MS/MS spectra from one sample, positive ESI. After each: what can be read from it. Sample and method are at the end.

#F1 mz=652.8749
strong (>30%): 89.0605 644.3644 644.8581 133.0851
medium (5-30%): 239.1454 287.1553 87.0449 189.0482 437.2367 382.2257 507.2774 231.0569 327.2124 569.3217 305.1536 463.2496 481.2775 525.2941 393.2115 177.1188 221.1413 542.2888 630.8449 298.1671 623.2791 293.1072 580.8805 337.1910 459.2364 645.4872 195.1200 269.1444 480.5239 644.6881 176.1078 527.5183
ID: No annotation. Observed at 132 s.

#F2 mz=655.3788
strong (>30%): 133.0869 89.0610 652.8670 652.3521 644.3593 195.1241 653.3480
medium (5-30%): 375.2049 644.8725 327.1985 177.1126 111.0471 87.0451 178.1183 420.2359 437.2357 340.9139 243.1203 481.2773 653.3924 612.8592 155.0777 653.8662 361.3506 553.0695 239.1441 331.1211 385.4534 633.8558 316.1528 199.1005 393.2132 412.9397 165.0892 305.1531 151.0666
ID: No annotation. Observed at 133 s.

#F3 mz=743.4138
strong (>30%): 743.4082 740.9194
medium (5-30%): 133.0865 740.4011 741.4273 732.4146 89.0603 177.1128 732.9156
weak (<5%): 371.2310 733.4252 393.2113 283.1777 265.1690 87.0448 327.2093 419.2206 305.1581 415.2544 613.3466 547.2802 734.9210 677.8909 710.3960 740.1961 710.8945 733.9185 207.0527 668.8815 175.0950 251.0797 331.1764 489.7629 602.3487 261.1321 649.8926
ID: Unknown. Observed at 136 s.

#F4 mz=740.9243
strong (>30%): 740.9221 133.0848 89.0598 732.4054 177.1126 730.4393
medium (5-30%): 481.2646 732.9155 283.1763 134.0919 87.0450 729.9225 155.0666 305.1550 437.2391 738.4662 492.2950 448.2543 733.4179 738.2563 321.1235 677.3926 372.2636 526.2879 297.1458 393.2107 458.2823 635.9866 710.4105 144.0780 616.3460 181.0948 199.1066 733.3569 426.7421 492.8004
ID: No confident match or formula. Observed at 136 s.

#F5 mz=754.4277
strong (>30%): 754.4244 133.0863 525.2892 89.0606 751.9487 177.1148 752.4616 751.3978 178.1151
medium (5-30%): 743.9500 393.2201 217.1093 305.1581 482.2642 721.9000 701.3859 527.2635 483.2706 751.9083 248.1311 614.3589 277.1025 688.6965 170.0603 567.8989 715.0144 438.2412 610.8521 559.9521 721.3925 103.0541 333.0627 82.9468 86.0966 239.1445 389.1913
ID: No confident match or formula. Observed at 136 s.

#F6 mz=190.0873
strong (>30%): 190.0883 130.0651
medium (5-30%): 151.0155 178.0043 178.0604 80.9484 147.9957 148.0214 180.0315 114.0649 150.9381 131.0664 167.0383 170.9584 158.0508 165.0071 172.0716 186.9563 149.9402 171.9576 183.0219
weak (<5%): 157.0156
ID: Neutral losses: C2H4O2 to 130.0651. Observed at 144 s.

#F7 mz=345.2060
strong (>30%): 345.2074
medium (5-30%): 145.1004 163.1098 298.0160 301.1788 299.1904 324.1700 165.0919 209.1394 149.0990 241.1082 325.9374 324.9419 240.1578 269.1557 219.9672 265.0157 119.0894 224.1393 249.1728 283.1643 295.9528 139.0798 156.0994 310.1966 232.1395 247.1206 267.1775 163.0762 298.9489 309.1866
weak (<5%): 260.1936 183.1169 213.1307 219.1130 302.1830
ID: Tentative composition C21H29O4+. Observed at 155 s.

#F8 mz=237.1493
strong (>30%): 181.0859 [C10H13O3+ (C4H8 lost)] 135.0823
medium (5-30%): 136.0836 237.1468 [C14H21O3+ (precursor)] 195.1226 228.0494 139.0491 125.0917 198.0049 191.0260 195.1551 115.0334 205.0753 219.1377 [C14H19O2+ (H2O lost)] 231.0277
weak (<5%): 192.1452
ID: Tentative composition C14H21O3+. This spectrum alone may not be enough to confirm it. Observed at 170 s.

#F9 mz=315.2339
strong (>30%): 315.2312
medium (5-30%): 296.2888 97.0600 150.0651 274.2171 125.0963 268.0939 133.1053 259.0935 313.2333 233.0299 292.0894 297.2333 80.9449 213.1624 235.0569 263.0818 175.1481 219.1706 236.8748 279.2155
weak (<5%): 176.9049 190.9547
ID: The ion is C21H31O2+. A better scan would help confirm this. Observed at 224 s.

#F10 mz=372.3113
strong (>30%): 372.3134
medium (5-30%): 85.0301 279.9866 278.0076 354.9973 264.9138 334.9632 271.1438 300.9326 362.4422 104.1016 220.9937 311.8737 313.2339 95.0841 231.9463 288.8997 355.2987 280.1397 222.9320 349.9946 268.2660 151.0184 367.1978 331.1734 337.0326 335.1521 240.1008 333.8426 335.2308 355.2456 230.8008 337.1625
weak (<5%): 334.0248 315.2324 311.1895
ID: Tentative composition C21H42NO4+. Much of the strong signal is not assigned to this ion. Observed at 224 s.

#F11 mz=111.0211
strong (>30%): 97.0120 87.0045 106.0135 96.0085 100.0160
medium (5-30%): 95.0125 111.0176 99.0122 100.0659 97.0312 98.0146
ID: Unknown. Observed at 246 s.

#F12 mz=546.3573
strong (>30%): 546.3556 [C28H53NO7P+ (precursor)] 184.0729 [C5H15NO4P+] 544.3477 104.1074 [C5H14NO+]
medium (5-30%): 485.2664 526.9973 339.2902 [C21H39O3+] 528.3434 [C28H51NO6P+ (H2O lost)] 210.9269 135.1214 496.3381 [C24H51NO7P+ (C4H2 lost)] 155.0146 485.2215 86.0977 [C5H12N+] 345.2155 486.8369 146.9819 196.9598 543.4217 142.0892 168.9955 370.7953 393.8049 422.4983 264.9094 322.9999 372.1902 405.0076 455.7807 544.2675 469.2850 473.7542 479.3223 484.1087 487.8477 506.8343
ID: A weak lead: LPC 20:3, C28H52NO7P, [M+H]+. Observed at 253 s.

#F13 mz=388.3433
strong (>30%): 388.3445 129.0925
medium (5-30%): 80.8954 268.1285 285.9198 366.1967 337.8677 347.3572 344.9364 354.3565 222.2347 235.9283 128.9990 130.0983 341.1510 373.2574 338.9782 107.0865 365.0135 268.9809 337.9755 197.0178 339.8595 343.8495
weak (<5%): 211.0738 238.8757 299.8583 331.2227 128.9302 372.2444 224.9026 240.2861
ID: Candidate ion formulas, none certain: C22H46NO4+ 0.13. Neutral losses: H2S to 354.3565. Observed at 254 s.

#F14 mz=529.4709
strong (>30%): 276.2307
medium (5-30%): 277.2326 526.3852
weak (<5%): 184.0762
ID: Tentative composition C32H62N2NaO2+. This ion alone may not settle the call. Observed at 312 s.

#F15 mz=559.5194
strong (>30%): 280.2652 [C18H34NO+] 263.2369 [C18H31O+]
medium (5-30%): 281.2679 245.2286 [C18H29+] 95.0863 [C7H11+] 147.1187 123.1170 [C9H15+] 281.2123 165.1674 137.1331 [C10H17+] 179.1777 113.1002 128.1085 184.1719 189.1638 [C14H21+]
weak (<5%): 134.1053 175.1451 [C8H19N2O2+] 262.2513 [C18H32N+] 176.9125 280.1799 459.0135 163.1509 367.2022 481.8064 86.0616 140.1082 281.1656 81.0637 182.1592 210.1695 496.8606 510.5104 533.8672 246.2313 518.5826 153.1317
ID: A weak lead: FA 18:2 amide, C18H33NO, [2M+H]+. This ion alone may not settle the call. Observed at 339 s.

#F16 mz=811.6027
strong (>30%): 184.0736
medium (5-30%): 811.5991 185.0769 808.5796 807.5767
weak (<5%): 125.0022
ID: Likely the lipid PC 38:4 (C46H84NO8P, [M+H]+). What was isolated is the M+1 isotope of that ion. Observed at 377 s.

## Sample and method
Organism: Mus musculus
Acquired on: maXis
Material: serum
Treatment: saline, Streptococcus
Data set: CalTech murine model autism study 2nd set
